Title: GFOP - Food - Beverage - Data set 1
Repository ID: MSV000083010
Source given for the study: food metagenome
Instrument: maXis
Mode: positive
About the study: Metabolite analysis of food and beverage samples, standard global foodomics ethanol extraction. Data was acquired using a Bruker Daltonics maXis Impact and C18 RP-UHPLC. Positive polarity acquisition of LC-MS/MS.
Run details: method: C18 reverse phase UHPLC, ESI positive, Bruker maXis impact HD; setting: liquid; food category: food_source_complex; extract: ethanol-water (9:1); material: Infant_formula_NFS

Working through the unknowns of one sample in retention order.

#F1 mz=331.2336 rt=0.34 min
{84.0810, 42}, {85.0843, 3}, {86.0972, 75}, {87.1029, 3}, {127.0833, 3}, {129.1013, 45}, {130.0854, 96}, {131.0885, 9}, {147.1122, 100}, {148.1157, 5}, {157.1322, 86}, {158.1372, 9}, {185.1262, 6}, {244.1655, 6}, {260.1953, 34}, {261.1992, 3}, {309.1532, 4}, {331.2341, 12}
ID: Tentatively alanylisoleucyllysine, CCC(C)C(NC(=O)C(C)N)C(=O)NC(CCCCN)C(=O)O or a related isomer (C15H30N4O4, [M+H]+). Class: Polypeptides.
Annotated peaks: 331.2341 = C15H31N4O4+ precursor; 260.1953 = C12H26N3O3+ loss of C3H5NO; 244.1655 = C11H22N3O3+ loss of C4H9NO; 157.1322 = C8H17N2O+; 147.1122 = C6H15N2O2+; 130.0854 = C6H12NO2+; 129.1013 = C6H13N2O+; 86.0972 = C5H12N+; 84.0810 = C5H10N+
Ranked candidates for C15H30N4O4 [M+H]+: alanylisoleucyllysine, CCC(C)C(NC(=O)C(C)N)C(=O)NC(CCCCN)C(=O)O (8%); alanylleucyllysine, CC(C)CC(NC(=O)C(C)N)C(=O)NC(CCCCN)C(=O)O (6%); none of these (86%)

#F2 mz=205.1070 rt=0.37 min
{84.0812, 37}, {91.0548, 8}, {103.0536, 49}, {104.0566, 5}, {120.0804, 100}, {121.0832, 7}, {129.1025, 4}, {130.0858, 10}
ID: Fragments with one fitting formula: 120.0804 C8H10N+, 91.0548 C7H7+, 84.0812 C5H10N+. No formula scored well. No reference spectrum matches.

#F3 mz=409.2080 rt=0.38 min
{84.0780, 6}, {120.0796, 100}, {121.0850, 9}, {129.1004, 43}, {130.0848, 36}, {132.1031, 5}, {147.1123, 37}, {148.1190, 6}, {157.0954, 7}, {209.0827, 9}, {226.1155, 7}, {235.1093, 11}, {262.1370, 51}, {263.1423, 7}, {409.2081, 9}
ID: Tentatively phenylalanylaspartyllysine, NCCCCC(NC(=O)C(CC(=O)O)NC(=O)C(N)Cc1ccccc1)C(=O)O or a related isomer (C19H28N4O6, [M+H]+). Class: Polypeptides.
Annotated peaks: 409.2081 = C19H29N4O6+ precursor; 262.1370 = C10H20N3O5+; 235.1093 = C17H15O+; 147.1123 = C6H15N2O2+; 120.0796 = C8H10N+
Ranked candidates for C19H28N4O6 [M+H]+: phenylalanylaspartyllysine, NCCCCC(NC(=O)C(CC(=O)O)NC(=O)C(N)Cc1ccccc1)C(=O)O (67%); none of these (33%)

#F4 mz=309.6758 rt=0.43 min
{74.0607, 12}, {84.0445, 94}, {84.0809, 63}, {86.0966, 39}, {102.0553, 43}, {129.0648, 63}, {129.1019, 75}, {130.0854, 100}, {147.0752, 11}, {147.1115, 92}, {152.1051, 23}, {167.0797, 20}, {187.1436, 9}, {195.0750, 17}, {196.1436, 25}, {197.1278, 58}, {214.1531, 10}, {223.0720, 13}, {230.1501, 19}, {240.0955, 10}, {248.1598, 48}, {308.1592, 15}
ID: Fragments with one fitting formula: 102.0553 C4H8NO2+, 86.0966 C5H12N+, 84.0809 C5H10N+, 84.0445 C4H6NO+, 74.0607 C3H8NO+. No formula scored well. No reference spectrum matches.

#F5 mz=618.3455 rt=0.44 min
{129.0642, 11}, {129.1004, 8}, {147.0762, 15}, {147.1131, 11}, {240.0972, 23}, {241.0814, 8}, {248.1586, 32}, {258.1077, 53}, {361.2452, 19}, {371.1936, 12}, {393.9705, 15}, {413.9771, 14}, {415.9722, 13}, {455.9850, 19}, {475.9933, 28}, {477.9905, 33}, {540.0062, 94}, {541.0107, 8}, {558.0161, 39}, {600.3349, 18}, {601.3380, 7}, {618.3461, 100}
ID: Best ion formula, uncertain: C26H48N7O10+.

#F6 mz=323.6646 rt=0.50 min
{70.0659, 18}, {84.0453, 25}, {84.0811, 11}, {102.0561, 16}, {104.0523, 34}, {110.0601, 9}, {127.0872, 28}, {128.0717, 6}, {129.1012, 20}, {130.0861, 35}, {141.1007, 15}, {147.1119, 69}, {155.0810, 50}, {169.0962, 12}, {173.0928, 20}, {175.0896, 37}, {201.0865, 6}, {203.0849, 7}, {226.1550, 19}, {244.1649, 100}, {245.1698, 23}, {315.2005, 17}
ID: Fragments with one fitting formula: 110.0601 C6H8NO+, 84.0811 C5H10N+, 70.0659 C4H8N+. No formula scored well. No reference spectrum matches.

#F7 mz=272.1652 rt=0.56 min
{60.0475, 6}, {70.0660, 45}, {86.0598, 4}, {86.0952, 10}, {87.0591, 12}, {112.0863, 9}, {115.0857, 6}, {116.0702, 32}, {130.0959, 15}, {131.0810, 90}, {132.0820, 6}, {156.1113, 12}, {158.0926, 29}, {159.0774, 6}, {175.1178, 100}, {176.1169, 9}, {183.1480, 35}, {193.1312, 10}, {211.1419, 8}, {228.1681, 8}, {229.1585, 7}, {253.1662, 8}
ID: Fragments with one fitting formula: 116.0702 C5H10NO2+, 86.0952 C5H12N+. No formula scored well. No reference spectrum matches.

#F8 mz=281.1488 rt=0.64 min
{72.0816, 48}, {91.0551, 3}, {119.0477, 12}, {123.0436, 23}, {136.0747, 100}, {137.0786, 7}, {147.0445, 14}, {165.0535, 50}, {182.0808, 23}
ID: Likely formula C14H20N2O4 ([M+H]+, ion C14H21N2O4+). Class: Carboxylic acids and derivatives.
Annotated peaks: 182.0808 = C9H12NO3+ loss of C5H9NO; 165.0535 = C9H9O3+; 147.0445 = C9H7O2+; 136.0747 = C8H10NO+; 123.0436 = C7H7O2+; 119.0477 = C8H7O+; 72.0816 = C4H10N+
Ranked candidates for C14H20N2O4 [M+H]+: Val-Tyr, CC(C)C(N)C(=O)NC(Cc1ccc(O)cc1)C(=O)O (30%); CCCC(N)C(=O)NC(Cc1ccc(O)cc1)C(=O)O (4%); none of these (66%)

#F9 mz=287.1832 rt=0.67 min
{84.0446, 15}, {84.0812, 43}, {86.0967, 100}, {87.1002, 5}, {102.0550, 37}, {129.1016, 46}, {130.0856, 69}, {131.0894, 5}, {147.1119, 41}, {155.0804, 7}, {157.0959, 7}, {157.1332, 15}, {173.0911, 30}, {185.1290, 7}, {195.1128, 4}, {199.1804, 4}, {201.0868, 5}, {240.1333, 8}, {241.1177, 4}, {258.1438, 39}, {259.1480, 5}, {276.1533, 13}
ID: Fragments with one fitting formula: 86.0967 C5H12N+, 84.0812 C5H10N+, 84.0446 C4H6NO+. No formula scored well. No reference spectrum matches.

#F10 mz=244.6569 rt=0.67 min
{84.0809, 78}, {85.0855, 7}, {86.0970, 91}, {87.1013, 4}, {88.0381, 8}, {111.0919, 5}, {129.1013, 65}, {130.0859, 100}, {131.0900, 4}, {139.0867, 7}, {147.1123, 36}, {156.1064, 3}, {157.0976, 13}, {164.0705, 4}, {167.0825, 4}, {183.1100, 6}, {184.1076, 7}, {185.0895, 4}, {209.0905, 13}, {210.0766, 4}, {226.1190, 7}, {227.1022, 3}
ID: No formula scored well. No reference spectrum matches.

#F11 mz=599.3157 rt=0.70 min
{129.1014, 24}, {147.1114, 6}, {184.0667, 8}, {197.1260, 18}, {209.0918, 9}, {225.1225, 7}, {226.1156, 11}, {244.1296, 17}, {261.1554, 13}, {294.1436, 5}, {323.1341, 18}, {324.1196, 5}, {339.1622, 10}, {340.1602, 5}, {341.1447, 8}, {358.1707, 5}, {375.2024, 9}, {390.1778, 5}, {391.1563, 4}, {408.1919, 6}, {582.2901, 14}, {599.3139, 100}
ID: Precursor loses NH3 to 582.2901. Fragments with one fitting formula: 147.1114 C6H15N2O2+. No formula scored well. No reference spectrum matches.

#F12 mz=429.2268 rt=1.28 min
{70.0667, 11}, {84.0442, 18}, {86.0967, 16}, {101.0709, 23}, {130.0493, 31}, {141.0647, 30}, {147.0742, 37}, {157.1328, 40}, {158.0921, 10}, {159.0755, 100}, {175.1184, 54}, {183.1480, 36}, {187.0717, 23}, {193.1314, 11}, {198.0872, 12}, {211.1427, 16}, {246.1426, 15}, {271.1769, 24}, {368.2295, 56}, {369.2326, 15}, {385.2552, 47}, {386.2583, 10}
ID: Fragments with one fitting formula: 159.0755 C6H11N2O3+, 141.0647 C6H9N2O2+, 130.0493 C5H8NO3+, 101.0709 C4H9N2O+, 86.0967 C5H12N+, 84.0442 C4H6NO+. No formula scored well. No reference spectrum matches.

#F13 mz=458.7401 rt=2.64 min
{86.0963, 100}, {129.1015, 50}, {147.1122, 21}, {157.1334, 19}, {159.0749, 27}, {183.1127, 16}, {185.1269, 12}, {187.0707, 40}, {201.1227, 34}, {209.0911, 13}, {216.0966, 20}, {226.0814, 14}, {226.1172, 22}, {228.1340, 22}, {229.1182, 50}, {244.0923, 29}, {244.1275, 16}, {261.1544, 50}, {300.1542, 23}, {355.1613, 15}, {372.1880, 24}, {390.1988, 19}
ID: Fragments with one fitting formula: 86.0963 C5H12N+. No formula scored well. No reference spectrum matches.

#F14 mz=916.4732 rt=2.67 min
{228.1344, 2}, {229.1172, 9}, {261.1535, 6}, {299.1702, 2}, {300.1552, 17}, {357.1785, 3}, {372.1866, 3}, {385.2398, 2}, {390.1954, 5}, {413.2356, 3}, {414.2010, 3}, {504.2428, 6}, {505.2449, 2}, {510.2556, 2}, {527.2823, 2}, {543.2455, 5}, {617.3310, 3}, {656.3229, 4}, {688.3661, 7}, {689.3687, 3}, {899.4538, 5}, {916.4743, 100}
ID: Tentatively CCC(C)C(N)C(=O)NC(CC(=O)O)C(=O)NC(C)C(=O)NC(CC(C)C)C(=O)NC(CC(N)=O)C(=O)NC(CCC(=O)O)C(=O)NC(CC(N)=O)C(=O)NC(CCCCN)C(=O)O or a related isomer (C38H65N11O15, [M+H]+). Class: Peptidomimetics.
Annotated peaks: 916.4743 = C38H66N11O15+ precursor; 228.1344 = C10H18N3O3+
Ranked candidates for C38H65N11O15 [M+H]+: CCC(C)C(N)C(=O)NC(CC(=O)O)C(=O)NC(C)C(=O)NC(CC(C)C)C(=O)NC(CC(N)=O)C(=O)NC(CCC(=O)O)C(=O)NC(CC(N)=O)C(=O)NC(CCCCN)C(=O)O (40%); CCC(C)C(NC(=O)C(N)CCCCN)C(=O)NC(CC(=O)O)C(=O)NC(C)C(=O)NC(CC(C)C)C(=O)NC(CC(N)=O)C(=O)NC(CCC(=O)O)C(=O)NC(CC(N)=O)C(=O)O (11%); none of these (49%)

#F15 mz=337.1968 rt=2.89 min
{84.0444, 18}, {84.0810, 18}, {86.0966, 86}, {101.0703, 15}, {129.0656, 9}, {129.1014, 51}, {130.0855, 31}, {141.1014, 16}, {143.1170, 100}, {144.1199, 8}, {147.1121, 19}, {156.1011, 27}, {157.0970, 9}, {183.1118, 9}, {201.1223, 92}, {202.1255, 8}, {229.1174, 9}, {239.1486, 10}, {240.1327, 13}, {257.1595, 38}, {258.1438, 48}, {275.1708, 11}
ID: Fragments with one fitting formula: 147.1121 C6H15N2O2+, 101.0703 C4H9N2O+, 86.0966 C5H12N+, 84.0810 C5H10N+, 84.0444 C4H6NO+. Ranked ion formulas (unconfirmed): C14H29N2O7+ 0.19. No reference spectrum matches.

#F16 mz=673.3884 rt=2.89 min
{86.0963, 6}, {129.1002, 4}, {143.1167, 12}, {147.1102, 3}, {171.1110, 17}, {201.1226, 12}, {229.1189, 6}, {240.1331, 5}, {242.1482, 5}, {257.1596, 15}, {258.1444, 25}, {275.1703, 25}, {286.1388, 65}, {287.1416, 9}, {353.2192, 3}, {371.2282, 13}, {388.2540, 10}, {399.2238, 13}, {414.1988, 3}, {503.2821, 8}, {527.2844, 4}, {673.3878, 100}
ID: Tentatively CCC(C)C(NC(=O)C(CC(=O)O)NC(=O)C(CC(C)C)NC(=O)CN)C(=O)NC(CCC(N)=O)C(=O)NC(CCCCN)C(=O)O or a related isomer (C29H52N8O10, [M+H]+). Class: Carboxylic acids and derivatives.
Annotated peaks: 673.3878 = C29H53N8O10+ precursor; 414.1988 = C17H28N5O7+; 388.2540 = C17H34N5O5+; 257.1596 = C11H21N4O3+; 242.1482 = C11H20N3O3+; 240.1331 = C11H18N3O3+; 201.1226 = C9H17N2O3+; 143.1167 = C7H15N2O+; 86.0963 = C5H12N+
Ranked candidates for C29H52N8O10 [M+H]+: CCC(C)C(NC(=O)C(CC(=O)O)NC(=O)C(CC(C)C)NC(=O)CN)C(=O)NC(CCC(N)=O)C(=O)NC(CCCCN)C(=O)O (35%); none of these (65%)

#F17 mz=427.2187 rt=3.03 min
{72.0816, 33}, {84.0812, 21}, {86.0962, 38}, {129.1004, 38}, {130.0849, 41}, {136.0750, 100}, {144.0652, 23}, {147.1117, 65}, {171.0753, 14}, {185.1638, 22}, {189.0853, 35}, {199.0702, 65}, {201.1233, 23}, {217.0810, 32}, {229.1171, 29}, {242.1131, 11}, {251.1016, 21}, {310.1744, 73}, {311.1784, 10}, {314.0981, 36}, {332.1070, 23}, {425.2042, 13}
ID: Best ion formula, uncertain: C19H31N4O7+.
Annotated peaks: 314.0981 = C12H16N3O7+; 310.1744 = C15H24N3O4+; 251.1016 = C12H15N2O4+; 242.1131 = C10H16N3O4+; 229.1171 = C10H17N2O4+; 217.0810 = C8H13N2O5+; 201.1233 = C9H17N2O3+; 199.0702 = C8H11N2O4+; 189.0853 = C7H13N2O4+; 185.1638 = C10H21N2O+; 171.0753 = C7H11N2O3+; 147.1117 = C6H15N2O2+; 144.0652 = C6H10NO3+; 136.0750 = C8H10NO+; 130.0849 = C6H12NO2+; 86.0962 = C5H12N+; 84.0812 = C5H10N+; 72.0816 = C4H10N+

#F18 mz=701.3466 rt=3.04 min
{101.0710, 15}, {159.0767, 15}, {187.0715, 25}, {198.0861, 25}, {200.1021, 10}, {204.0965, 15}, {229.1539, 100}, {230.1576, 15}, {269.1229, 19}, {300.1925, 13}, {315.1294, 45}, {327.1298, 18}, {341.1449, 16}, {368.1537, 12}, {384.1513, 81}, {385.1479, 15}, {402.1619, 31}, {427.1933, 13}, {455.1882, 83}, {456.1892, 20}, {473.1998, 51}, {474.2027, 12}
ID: Likely formula C29H48N8O12 ([M+H]+, ion C29H49N8O12+). Class: Polypeptides.
Annotated peaks: 229.1539 = C11H21N2O3+; 204.0965 = C7H14N3O4+; 200.1021 = C8H14N3O3+; 198.0861 = C8H12N3O3+; 159.0767 = C6H11N2O3+; 101.0710 = C4H9N2O+
Ranked candidates for C29H48N8O12 [M+H]+: CC(C)CC(NC(=O)C1CCCN1C(=O)C(C)NC(=O)C(CO)NC(=O)C(CCC(N)=O)NC(=O)C(C)NC(=O)C(N)CC(=O)O)C(=O)O (30%); none of these (70%)

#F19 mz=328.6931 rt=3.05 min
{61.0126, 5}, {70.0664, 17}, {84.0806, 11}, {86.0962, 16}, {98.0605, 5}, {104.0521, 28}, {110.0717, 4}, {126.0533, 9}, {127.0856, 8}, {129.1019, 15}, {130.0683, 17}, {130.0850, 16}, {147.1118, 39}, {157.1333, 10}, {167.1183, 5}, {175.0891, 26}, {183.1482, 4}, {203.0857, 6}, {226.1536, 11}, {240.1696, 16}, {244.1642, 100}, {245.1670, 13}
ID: Fragments with one fitting formula: 98.0605 C5H8NO+, 86.0962 C5H12N+, 84.0806 C5H10N+. No formula scored well. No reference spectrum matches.

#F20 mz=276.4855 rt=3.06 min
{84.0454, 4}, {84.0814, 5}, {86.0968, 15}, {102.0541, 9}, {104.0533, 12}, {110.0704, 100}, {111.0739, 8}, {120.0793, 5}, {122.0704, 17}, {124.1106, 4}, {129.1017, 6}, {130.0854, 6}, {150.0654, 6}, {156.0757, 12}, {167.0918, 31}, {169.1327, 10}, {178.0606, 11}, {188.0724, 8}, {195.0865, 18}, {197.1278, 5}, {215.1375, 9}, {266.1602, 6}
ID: No formula scored well. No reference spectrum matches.

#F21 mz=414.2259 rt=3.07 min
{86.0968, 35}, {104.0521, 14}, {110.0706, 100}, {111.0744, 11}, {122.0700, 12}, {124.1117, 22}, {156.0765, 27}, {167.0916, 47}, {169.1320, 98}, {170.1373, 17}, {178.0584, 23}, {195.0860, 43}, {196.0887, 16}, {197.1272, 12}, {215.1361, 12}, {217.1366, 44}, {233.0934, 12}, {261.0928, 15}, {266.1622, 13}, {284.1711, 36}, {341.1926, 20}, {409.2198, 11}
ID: Fragments with one fitting formula: 124.1117 C8H14N+, 86.0968 C5H12N+. No formula scored well. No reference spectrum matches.

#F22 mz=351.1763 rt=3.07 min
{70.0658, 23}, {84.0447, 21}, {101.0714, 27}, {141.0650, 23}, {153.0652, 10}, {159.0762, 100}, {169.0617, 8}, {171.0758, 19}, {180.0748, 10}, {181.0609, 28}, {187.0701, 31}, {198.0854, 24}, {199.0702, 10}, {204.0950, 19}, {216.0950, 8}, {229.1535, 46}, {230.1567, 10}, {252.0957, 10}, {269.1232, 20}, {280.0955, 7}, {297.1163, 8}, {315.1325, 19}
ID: Fragments with one fitting formula: 141.0650 C6H9N2O2+, 101.0714 C4H9N2O+, 84.0447 C4H6NO+, 70.0658 C4H8N+. No formula scored well. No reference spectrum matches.
